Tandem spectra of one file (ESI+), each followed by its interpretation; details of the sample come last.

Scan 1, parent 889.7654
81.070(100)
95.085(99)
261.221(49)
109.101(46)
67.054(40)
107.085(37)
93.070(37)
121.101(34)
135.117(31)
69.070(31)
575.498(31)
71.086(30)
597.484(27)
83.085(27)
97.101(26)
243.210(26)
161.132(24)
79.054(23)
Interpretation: Best ion formula, uncertain: C55H102NO7+. RT 679 s.

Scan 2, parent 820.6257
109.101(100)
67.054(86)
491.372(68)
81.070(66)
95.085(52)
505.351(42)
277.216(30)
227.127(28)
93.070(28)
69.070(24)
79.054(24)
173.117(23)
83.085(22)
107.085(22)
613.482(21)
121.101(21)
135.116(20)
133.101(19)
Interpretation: Low-mass fragments fit 135.116 C10H15+, 133.101 C10H13+, 121.101 C9H13+, 109.101 C8H13+, 107.085 C8H11+, 95.085 C7H11+, 93.070 C7H9+, 83.085 C6H11+, 81.070 C6H9+, 79.054 C6H7+, 69.070 C5H9+, 67.054 C5H7+. No confident formula. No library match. RT 608 s.

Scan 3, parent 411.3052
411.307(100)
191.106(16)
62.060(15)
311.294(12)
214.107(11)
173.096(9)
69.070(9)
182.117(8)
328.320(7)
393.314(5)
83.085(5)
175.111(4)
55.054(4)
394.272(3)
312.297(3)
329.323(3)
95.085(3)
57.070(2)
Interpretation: Low-mass fragments fit 95.085 C7H11+, 83.085 C6H11+, 69.070 C5H9+, 62.060 C2H8NO+, 57.070 C4H9+, 55.054 C4H7+. No confident formula. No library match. RT 507 s.

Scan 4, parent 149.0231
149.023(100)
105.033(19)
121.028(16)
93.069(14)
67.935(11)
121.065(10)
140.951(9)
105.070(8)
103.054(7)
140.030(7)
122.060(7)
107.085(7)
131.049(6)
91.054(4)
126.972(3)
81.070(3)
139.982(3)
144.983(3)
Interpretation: The ion is C8H5O3+. RT 750 s.

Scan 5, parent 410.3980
69.070(100) C5H9+
83.085(32) C6H11+
191.106(29)
62.060(28) C2H8NO+
311.294(23) C20H39O2+
410.397(21) C26H52NO2+ precursor
125.132(20) C9H17+
57.070(18) C4H9+
328.320(17) C20H42NO2+
173.096(17)
70.073(14)
393.314(11)
109.101(9) C8H13+
55.054(8) C4H7+
81.070(8) C6H9+
126.136(8)
175.111(7)
95.085(7) C7H11+
Interpretation: Likely formula C26H51NO2 ([M+H]+, ion C26H52NO2+). RT 510 s.

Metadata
Acquired on: Q Exactive
Sample metadata: extract: ethyl acetate; method: C18 reverse phase, positive ESI, Q Exactive; material: fungal culture extract; time: 3 weeks; run type: medium control
Title: Chemical and Genetic Fungal Diversity
Tags: LCMS, ALTERNARIA
Repository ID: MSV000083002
